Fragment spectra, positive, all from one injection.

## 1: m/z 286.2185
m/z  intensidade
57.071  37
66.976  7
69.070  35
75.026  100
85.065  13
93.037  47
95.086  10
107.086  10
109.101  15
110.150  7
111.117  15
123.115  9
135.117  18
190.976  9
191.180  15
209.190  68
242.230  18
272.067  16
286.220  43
Tentative formulas, best first: C16H32NOS+ (76% of fragment height). Top candidate: [M+H]+ of C16H31NOS. If C16H32NOS+: peaks explained: 209.190 C14H25O+, 191.180 C14H23+, 135.117 C10H15+, 111.117 C8H15+, 109.101 C8H13+, 107.086 C8H11+, 95.086 C7H11+, 93.037 C3H9OS+, 85.065 C5H9O+, 75.026 C3H7S+, 69.070 C5H9+, 57.071 C4H9+. Observed at 10.0 min.

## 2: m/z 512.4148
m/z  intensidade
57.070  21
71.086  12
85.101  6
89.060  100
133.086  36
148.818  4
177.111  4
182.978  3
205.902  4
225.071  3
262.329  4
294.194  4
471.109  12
[M+NH4]+ of C26H54O8; a weak lead is Dodecylheptaglycol, CCCCCCCCCCCCOCCOCCOCCOCCOCCOCCOCCO or something close to it. Observed at 10.1 min.
Fragment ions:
177.111: C8H17O4+
133.086: C6H13O3+
89.060: C4H9O2+
85.101: C6H13+
71.086: C5H11+
57.070: C4H9+
Structure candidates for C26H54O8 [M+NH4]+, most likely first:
Dodecylheptaglycol, CCCCCCCCCCCCOCCOCCOCCOCCOCCOCCOCCO, p=50%
something else, p=50%

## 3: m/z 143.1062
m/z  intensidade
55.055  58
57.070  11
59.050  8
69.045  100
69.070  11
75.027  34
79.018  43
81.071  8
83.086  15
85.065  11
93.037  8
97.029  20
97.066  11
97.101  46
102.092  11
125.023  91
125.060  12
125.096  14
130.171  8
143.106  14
Likely formula C8H14O2 ([M+H]+, ion C8H15O2+). Observed at 10.2 min.

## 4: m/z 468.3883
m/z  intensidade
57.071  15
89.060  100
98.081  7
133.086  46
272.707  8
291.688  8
[M+NH4]+ of C24H50O7; a weak lead is Hexaethylene glycol monododecyl ether, CCCCCCCCCCCCOCCOCCOCCOCCOCCOCCO or something close to it. Observed at 10.2 min.
Fragment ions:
57.071: C4H9+
Structure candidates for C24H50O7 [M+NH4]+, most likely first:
Hexaethylene glycol monododecyl ether, CCCCCCCCCCCCOCCOCCOCCOCCOCCOCCO, p=50%
something else, p=50%

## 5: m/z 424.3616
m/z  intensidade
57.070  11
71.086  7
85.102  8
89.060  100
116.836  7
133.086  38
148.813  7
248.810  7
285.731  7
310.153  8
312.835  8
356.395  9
[M+NH4]+ of C22H46O6; probably Laureth-5, CCCCCCCCCCCCOCCOCCOCCOCCOCCO or a near isomer. Observed at 10.2 min.
Fragment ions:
85.102: C6H13+
71.086: C5H11+
57.070: C4H9+
Structure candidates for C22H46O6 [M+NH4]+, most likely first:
Laureth-5, CCCCCCCCCCCCOCCOCCOCCOCCOCCO, p=71%
something else, p=29%

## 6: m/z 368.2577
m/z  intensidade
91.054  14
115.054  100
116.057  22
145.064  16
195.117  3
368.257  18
Ion formula probably C24H34NO2+. Observed at 10.1 min.
Fragment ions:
368.257: precursor
145.064: C10H9O+
115.054: C9H7+
91.054: C7H7+

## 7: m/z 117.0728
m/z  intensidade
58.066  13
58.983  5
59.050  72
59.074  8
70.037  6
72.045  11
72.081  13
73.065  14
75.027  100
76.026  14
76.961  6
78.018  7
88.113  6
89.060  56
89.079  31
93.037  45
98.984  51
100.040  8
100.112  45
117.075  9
Ion formula probably C6H13S+. This scan alone may not settle the call. Much of the strong signal is not assigned to this ion. Observed at 10.0 min.

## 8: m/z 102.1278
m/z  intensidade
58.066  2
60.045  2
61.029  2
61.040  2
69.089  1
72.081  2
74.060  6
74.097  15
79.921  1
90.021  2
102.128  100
[M+H]+ of C6H15N, probably Triethylamine, CCN(CC)CC. This scan alone may not settle the call. Observed at 10.0 min.
Fragment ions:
102.128: precursor
74.097: C4H12N+ (loss of C2H4)
72.081: C4H10N+ (loss of C2H6)
58.066: C3H8N+ (loss of C3H8)
Structure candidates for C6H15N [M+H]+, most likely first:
Triethylamine, CCN(CC)CC, p=76%
something else, p=24%

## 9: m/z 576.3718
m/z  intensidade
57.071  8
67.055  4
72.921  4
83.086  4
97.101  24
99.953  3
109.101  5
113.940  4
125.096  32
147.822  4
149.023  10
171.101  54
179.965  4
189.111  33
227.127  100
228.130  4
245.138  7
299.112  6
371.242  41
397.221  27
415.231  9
Ion formula probably C29H54NO10+. Observed at 10.1 min.
Fragment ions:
415.231: C21H35O8+
371.242: C20H35O6+
299.112: C14H19O7+
245.138: C12H21O5+
227.127: C12H19O4+
189.111: C9H17O4+
171.101: C9H15O3+
149.023: C8H5O3+
125.096: C8H13O+
109.101: C8H13+
97.101: C7H13+
57.071: C4H9+

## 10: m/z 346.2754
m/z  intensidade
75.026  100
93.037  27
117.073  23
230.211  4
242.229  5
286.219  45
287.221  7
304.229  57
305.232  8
Mass differences fit C3H6 to 304.229. Tentative formulas, best first: C19H40NO2S+ (79% of fragment height). Observed at 10.1 min.

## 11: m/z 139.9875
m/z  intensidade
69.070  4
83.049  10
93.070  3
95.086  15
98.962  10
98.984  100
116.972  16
No confident match or formula. Observed at 10.1 min.

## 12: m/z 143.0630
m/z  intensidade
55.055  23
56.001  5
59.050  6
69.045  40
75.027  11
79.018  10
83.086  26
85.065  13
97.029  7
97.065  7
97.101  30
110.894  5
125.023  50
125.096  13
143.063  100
Ion formula probably C6H11N2S+. The call may need more than this one scan. Observed at 10.2 min.

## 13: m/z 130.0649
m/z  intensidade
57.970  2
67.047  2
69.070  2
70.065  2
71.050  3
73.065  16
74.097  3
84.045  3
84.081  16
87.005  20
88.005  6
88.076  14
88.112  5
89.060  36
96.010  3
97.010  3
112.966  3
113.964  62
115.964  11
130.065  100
Ion formula probably C9H8N+. The call may need more than this one scan. Much of the strong signal is not assigned to this ion. Observed at 10.0 min.

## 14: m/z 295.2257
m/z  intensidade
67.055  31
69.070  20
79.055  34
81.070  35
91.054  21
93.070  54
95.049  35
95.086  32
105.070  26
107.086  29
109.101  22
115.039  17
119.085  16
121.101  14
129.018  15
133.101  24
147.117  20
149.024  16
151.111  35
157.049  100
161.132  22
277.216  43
Likely formula C18H30O3 ([M+H]+, ion C18H31O3+). Observed at 10.1 min.
Fragment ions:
277.216: C18H29O2+ (loss of H2O)
161.132: C12H17+
151.111: C10H15O+
147.117: C11H15+
133.101: C10H13+
121.101: C9H13+
119.085: C9H11+
115.039: C5H7O3+
109.101: C8H13+
107.086: C8H11+
105.070: C8H9+
95.086: C7H11+
95.049: C6H7O+
93.070: C7H9+
91.054: C7H7+
81.070: C6H9+
79.055: C6H7+
69.070: C5H9+
67.055: C5H7+

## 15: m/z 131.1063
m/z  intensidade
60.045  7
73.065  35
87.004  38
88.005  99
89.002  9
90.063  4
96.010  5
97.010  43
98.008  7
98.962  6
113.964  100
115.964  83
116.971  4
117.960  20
Likely formula C7H14O2 ([M+H]+, ion C7H15O2+). Much of the strong signal is not assigned to this ion. Observed at 10.0 min.

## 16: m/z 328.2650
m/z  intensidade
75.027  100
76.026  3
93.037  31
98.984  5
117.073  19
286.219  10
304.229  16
Tentative formulas, best first: C19H38NOS+ (65% of fragment height). Observed at 10.1 min.

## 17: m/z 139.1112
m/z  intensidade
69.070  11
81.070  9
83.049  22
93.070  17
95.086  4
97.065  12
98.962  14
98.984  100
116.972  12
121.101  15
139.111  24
Likely formula C9H14O ([M+H]+, ion C9H15O+). Much of the strong signal is not assigned to this ion. Observed at 10.1 min.

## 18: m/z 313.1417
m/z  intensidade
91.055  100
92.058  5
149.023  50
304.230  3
[M+H]+ of C19H20O4; a weak lead is Benzyl butyl phthalate, CCCCOC(=O)c1ccccc1C(=O)OCc1ccccc1 or something close to it. Likely class: Benzene and substituted derivatives. Observed at 10.1 min.
Fragment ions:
149.023: C8H5O3+
91.055: C7H7+
Structure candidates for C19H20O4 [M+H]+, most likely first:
Benzyl butyl phthalate, CCCCOC(=O)c1ccccc1C(=O)OCc1ccccc1, p=53%
something else, p=47%

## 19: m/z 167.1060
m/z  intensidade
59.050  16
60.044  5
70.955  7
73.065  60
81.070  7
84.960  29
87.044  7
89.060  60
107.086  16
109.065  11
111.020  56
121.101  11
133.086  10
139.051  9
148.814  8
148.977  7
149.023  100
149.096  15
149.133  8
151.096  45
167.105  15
The ion is C10H15O2+. Much of the strong signal is not assigned to this ion. Observed at 10.1 min.

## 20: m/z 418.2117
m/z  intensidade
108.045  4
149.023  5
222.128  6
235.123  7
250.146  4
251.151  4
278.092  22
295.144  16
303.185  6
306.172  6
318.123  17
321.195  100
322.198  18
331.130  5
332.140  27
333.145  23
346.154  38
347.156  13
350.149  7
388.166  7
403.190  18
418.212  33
Tentative formulas, best first: C25H28N3O3+ (89% of fragment height). Observed at 10.0 min.

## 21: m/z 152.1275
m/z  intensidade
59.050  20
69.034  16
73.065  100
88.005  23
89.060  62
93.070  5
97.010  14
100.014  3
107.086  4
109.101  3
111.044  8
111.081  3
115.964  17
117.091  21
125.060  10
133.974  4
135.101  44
[M+NH4]+ of C6H14O3, probably 2-(2-Ethoxyethoxy)ethanol, CCOCCOCCO. Observed at 10.2 min.
Fragment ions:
135.101: C6H15O3+ (loss of NH3)
117.091: C6H13O2+ (loss of H2O + NH3)
89.060: C4H9O2+ (loss of C2H9NO)
73.065: C4H9O+ from *CCOCC
69.034: C4H5O+ (loss of C2H13NO2)
59.050: C3H7O+ (loss of C3H11NO2)
Structure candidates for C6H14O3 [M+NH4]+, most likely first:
2-(2-Ethoxyethoxy)ethanol, CCOCCOCCO, p=77%
something else, p=23%

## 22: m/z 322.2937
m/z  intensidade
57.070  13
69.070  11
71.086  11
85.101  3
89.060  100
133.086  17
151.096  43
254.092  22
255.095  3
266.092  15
[M+NH4]+ of C17H36O4; a weak lead is 2-[2-(2-undecoxyethoxy)ethoxy]ethanol, CCCCCCCCCCCOCCOCCOCCO or something close to it. Observed at 10.0 min.
Fragment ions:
151.096: C6H15O4+
71.086: C5H11+
69.070: C5H9+
57.070: C4H9+
Structure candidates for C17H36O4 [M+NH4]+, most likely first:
2-[2-(2-undecoxyethoxy)ethoxy]ethanol, CCCCCCCCCCCOCCOCCOCCO, p=70%
something else, p=30%

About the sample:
The study covers: Bacteria, Fungi
Instrument: Q Exactive Plus
Preparation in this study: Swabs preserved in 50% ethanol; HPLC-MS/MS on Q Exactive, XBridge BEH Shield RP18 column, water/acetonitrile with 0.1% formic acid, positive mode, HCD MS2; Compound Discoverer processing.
Material: building material coupon swab
Setting: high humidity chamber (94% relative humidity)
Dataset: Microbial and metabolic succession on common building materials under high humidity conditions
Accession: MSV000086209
